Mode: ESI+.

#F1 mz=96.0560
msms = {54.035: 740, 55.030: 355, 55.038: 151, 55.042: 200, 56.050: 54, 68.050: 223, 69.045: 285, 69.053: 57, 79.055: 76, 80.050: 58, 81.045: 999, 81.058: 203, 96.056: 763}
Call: Ion formula probably C4H6N3+. Eluted at 664 s.
Peak formulas, by exact mass: 54.035 C3H4N+ | 55.030 C2H3N2+ | 56.050 C3H6N+ | 69.045 C3H5N2+ | 96.056 C4H6N3+ precursor
Ranked candidates for C4H5N3 [M+H]+: 0.14 2-aminopyrimidine, Nc1ncccn1 | 0.86 other

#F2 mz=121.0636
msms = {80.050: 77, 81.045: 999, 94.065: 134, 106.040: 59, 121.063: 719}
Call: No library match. Formula: undetermined. Low-mass fragments fit 106.040 C5H4N3+, 81.045 C4H5N2+, 80.050 C5H6N+. Eluted at 665 s.

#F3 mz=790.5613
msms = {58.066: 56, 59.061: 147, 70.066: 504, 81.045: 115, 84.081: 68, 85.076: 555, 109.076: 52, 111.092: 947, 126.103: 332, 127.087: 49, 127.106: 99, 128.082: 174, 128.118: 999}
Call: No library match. Formula: undetermined. Low-mass fragments fit 128.118 C6H14N3+, 128.082 C5H10N3O+, 126.103 C6H12N3+, 111.092 C6H11N2+, 109.076 C6H9N2+, 85.076 C4H9N2+, 84.081 C5H10N+, 81.045 C4H5N2+, 70.066 C4H8N+, 59.061 C2H7N2+, 58.066 C3H8N+. Often a marker: 70.066 (proline immonium); isomers are possible. Eluted at 666 s.

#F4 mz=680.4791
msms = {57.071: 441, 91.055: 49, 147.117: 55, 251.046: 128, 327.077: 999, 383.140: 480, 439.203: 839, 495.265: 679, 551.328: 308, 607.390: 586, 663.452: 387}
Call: Likely Tris(2,4-di-tert-butylphenyl)phosphate, CC(C)(C)c1ccc(OP(=O)(Oc2ccc(C(C)(C)C)cc2C(C)(C)C)Oc2ccc(C(C)(C)C)cc2C(C)(C)C)c(C(C)(C)C)c1 (C42H63O4P, [M+NH4]+). Eluted at 669 s.
Peak formulas, by exact mass: 57.071 C4H9+ (*C(C)(C)C) | 91.055 C7H7+ | 147.117 C11H15+ | 327.077 C18H16O4P+ | 383.140 C22H24O4P+ | 439.203 C26H32O4P+ | 495.265 C30H40O4P+ | 551.328 C34H48O4P+ | 607.390 C38H56O4P+ | 663.452 C42H64O4P+
Ranked candidates for C42H63O4P [M+NH4]+: 0.71 Tris(2,4-di-tert-butylphenyl)phosphate, CC(C)(C)c1ccc(OP(=O)(Oc2ccc(C(C)(C)C)cc2C(C)(C)C)Oc2ccc(C(C)(C)C)cc2C(C)(C)C)c(C(C)(C)C)c1 | 0.29 other

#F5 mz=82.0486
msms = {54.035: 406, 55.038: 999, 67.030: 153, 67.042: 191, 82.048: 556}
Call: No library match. Formula: undetermined. Mass differences fit HCN to 55.038. Eluted at 670 s.

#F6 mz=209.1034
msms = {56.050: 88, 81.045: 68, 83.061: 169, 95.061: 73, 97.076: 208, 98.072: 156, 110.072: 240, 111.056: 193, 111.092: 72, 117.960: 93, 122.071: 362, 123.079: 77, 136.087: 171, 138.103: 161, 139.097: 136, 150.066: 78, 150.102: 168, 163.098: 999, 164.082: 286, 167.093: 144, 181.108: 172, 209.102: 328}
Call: C9H13N4O2+; most likely C9H12N4O2 as [M+H]+. No structure assigned. Eluted at 671 s.
Peak formulas, by exact mass: 56.050 C3H6N+ | 81.045 C4H5N2+ | 83.061 C4H7N2+ | 95.061 C5H7N2+ | 97.076 C5H9N2+ | 98.072 C4H8N3+ | 110.072 C5H8N3+ | 111.056 C5H7N2O+ | 111.092 C6H11N2+ | 122.071 C6H8N3+ | 136.087 C7H10N3+ | 138.103 C7H12N3+ | 139.097 C6H11N4+ | 150.066 C7H8N3O+ | 150.102 C8H12N3+ | 163.098 C8H11N4+ | 164.082 C8H10N3O+ | 167.093 C7H11N4O+ | 181.108 C8H13N4O+ | 209.102 C9H13N4O2+ precursor

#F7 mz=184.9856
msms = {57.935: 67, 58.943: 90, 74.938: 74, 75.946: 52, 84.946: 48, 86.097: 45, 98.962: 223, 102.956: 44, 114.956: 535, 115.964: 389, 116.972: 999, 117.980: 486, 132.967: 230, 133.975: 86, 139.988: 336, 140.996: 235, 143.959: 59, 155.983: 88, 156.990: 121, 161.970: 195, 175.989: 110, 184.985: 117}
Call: Likely inorganic or metal-containing ion. Eluted at 672 s.

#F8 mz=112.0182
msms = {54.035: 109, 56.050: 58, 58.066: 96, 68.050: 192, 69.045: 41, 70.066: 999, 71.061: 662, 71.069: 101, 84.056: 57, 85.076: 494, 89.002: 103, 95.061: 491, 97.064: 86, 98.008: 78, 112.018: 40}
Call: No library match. Formula: undetermined. Eluted at 673 s.

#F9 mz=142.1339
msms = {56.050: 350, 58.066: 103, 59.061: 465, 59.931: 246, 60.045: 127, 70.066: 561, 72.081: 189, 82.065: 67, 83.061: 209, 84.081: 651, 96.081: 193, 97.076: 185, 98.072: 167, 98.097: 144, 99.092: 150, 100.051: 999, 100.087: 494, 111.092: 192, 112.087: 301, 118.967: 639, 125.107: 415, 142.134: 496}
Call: The ion is C7H16N3+. Eluted at 674 s.
Peak formulas, by exact mass: 56.050 C3H6N+ | 58.066 C3H8N+ | 59.061 C2H7N2+ | 70.066 C4H8N+ | 72.081 C4H10N+ | 82.065 C5H8N+ | 83.061 C4H7N2+ | 84.081 C5H10N+ | 96.081 C6H10N+ | 97.076 C5H9N2+ | 98.072 C4H8N3+ | 98.097 C6H12N+ | 99.092 C5H11N2+ | 100.087 C4H10N3+ | 111.092 C6H11N2+ | 112.087 C5H10N3+ | 125.107 C7H13N2+ | 142.134 C7H16N3+ precursor

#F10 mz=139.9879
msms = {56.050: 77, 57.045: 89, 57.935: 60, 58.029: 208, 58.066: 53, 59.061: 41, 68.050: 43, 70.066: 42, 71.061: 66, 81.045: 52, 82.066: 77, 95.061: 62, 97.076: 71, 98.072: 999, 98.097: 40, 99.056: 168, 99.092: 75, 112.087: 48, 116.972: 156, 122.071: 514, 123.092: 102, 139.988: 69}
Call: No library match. Formula: undetermined. Eluted at 675 s.

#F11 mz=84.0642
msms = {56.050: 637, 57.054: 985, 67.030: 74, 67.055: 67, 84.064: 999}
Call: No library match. Formula: undetermined. Mass differences fit HCN to 57.054. Eluted at 676 s.

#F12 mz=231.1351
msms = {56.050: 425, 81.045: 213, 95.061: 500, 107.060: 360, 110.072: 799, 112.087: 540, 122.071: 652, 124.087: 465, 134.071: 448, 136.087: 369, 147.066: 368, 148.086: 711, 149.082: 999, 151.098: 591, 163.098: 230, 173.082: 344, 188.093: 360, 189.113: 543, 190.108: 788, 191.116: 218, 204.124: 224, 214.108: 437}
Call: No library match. Ranked ion formulas (unconfirmed): C11H15N6+ 0.70. If C11H15N6+: peaks explained: 214.108 C11H12N5+, 190.108 C9H12N5+, 189.113 C10H13N4+, 188.093 C9H10N5+, 173.082 C9H9N4+, 163.098 C8H11N4+, 151.098 C7H11N4+, 149.082 C7H9N4+, 148.086 C8H10N3+, 147.066 C7H7N4+, 136.087 C7H10N3+, 134.071 C7H8N3+, 124.087 C6H10N3+, 122.071 C6H8N3+, 112.087 C5H10N3+, 110.072 C5H8N3+, 107.060 C6H7N2+, 95.061 C5H7N2+, 81.045 C4H5N2+, 56.050 C3H6N+. Mass differences fit NH3 to 214.108, HCN to 204.124. Eluted at 676 s.

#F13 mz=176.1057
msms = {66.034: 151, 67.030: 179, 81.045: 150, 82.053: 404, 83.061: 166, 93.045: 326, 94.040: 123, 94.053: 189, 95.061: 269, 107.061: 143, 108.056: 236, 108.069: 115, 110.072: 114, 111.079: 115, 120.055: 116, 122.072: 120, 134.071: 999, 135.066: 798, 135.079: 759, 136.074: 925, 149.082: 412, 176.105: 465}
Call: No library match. Formula: undetermined. Low-mass fragments fit 134.071 C7H8N3+, 122.072 C6H8N3+, 120.055 C6H6N3+, 110.072 C5H8N3+, 108.056 C5H6N3+, 107.061 C6H7N2+, 66.034 C4H4N+. Eluted at 678 s.

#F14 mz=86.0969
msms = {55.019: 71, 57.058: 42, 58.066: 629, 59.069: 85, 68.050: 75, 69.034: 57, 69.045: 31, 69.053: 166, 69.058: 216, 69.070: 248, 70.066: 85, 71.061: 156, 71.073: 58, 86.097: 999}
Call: C5H12N+; most likely C5H11N as [M+H]+. No structure assigned. Eluted at 679 s.
Peak formulas, by exact mass: 58.066 C3H8N+ | 69.070 C5H9+ | 70.066 C4H8N+ | 86.097 C5H12N+ precursor

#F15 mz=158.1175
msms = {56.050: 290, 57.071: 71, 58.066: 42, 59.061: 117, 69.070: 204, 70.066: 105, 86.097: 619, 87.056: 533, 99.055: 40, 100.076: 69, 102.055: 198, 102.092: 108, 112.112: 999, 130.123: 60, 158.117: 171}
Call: C8H16NO2+; most likely C8H15NO2 as [M+H]+. No structure assigned. Eluted at 679 s.
Peak formulas, by exact mass: 56.050 C3H6N+ | 57.071 C4H9+ | 58.066 C3H8N+ | 69.070 C5H9+ | 70.066 C4H8N+ | 86.097 C5H12N+ | 100.076 C5H10NO+ | 102.055 C4H8NO2+ | 102.092 C5H12NO+ | 112.112 C7H14N+ | 130.123 C7H16NO+ | 158.117 C8H16NO2+ precursor
Ranked candidates for C8H15NO2 [M+H]+: 0.13 2-(ethenylamino)-4-methylpentanoic acid, C=CNC(CC(C)C)C(=O)O | 0.04 2-methyl-4-(2-methylpropyl)-1,3-oxazolidin-5-one, CC(C)CC1NC(C)OC1=O | 0.83 other

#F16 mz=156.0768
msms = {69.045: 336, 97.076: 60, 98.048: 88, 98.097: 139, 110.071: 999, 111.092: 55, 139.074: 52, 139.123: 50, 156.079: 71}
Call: C6H10N3O2+; most likely C6H9N3O2 as [M+H]+. No structure assigned. Eluted at 680 s.
Peak formulas, by exact mass: 69.045 C3H5N2+ | 97.076 C5H9N2+ | 110.071 C5H8N3+
Ranked candidates for C6H9N3O2 [M+H]+: 0.13 histidine, NC(Cc1c[nH]cn1)C(=O)O | 0.07 3-(1-Pyrazolyl)-alanine, NC(Cn1cccn1)C(=O)O | 0.07 2-(pyrazol-1-ylamino)propanoic acid, CC(Nn1cccn1)C(=O)O | 0.73 other

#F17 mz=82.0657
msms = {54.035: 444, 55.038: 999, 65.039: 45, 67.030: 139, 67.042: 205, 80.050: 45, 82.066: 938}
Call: C5H8N+; most likely C5H7N as [M+H]+. No structure assigned. Eluted at 681 s.

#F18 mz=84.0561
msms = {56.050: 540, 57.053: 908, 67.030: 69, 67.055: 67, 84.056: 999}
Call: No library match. Formula: undetermined. Low-mass fragments fit 67.055 C5H7+, 67.030 C3H3N2+, 56.050 C3H6N+. Eluted at 682 s.

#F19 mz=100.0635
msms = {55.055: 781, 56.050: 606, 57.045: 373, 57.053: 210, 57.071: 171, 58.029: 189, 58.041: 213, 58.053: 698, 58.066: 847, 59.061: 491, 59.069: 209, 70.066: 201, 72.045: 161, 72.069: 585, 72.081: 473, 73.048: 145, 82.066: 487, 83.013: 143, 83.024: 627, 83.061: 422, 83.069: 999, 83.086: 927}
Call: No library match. Formula: undetermined. Mass differences fit CO to 72.069, C2H2O to 58.053. Low-mass fragments fit 83.061 C4H7N2+, 72.045 C3H6NO+, 70.066 C4H8N+, 59.061 C2H7N2+, 58.066 C3H8N+, 58.029 C2H4NO+, 57.045 C2H5N2+, 56.050 C3H6N+, 55.055 C4H7+. Often a marker: 70.066 (proline immonium); isomers are possible. Eluted at 682 s.

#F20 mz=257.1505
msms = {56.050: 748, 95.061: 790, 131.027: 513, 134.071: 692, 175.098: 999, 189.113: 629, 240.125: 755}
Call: Ion formula probably C13H17N6+. Eluted at 683 s.
Peak formulas, by exact mass: 56.050 C3H6N+ | 95.061 C5H7N2+ | 134.071 C7H8N3+ | 175.098 C9H11N4+ | 189.113 C10H13N4+ | 240.125 C13H14N5+
Ranked candidates for C13H16N6 [M+H]+: 0.20 CCc1nn(-c2nc(C)cc(C#N)n2)c(CC)c1N | 0.07 1-[bis(3-methylpyrazol-1-yl)methyl]-3-methylpyrazole, Cc1ccn(C(n2ccc(C)n2)n2ccc(C)n2)n1 | 0.03 1-[bis(3-methylpyrazol-1-yl)methyl]-5-methylpyrazole, Cc1ccn(C(n2ccc(C)n2)n2nccc2C)n1 | 0.70 other

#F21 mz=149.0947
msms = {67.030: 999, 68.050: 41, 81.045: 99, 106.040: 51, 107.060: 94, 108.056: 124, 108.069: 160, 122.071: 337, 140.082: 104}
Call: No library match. Formula: undetermined. Low-mass fragments fit 122.071 C6H8N3+, 107.060 C6H7N2+, 106.040 C5H4N3+, 81.045 C4H5N2+. Eluted at 683 s.

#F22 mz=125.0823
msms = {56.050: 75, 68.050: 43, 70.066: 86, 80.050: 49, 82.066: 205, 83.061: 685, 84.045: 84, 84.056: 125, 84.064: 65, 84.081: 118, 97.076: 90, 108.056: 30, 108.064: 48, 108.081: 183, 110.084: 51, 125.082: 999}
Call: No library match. Ranked ion formulas (unconfirmed): C5H9N4+ 0.61. Top candidate: [M+H]+ of C5H8N4. If C5H9N4+: main product ions: 108.056 C5H6N3+, 84.056 C3H6N3+, 83.061 C4H7N2+, 70.066 C4H8N+, 68.050 C4H6N+, 56.050 C3H6N+. Eluted at 684 s.

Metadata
Acquired on: Q Exactive Plus
Study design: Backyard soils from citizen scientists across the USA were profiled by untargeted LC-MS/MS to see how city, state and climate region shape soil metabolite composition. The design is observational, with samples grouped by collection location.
State: OK
Extract: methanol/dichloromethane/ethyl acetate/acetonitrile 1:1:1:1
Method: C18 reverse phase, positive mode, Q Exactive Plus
Setting: city: Norman
Material: backyard soil
Project: Universtiy of Oklahoma USA soils 2019
